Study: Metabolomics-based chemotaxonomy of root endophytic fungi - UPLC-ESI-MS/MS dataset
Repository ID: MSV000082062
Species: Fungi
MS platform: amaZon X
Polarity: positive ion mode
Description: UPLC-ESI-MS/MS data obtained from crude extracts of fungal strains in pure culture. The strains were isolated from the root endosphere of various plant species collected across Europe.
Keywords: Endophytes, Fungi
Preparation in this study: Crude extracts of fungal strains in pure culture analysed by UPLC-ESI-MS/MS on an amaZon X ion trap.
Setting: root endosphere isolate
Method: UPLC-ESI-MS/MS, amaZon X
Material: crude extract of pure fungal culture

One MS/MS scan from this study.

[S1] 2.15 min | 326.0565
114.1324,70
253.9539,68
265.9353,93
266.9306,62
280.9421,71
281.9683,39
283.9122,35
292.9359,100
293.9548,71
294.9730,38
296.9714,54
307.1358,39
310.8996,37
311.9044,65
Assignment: Likely inorganic or metal-containing ion.
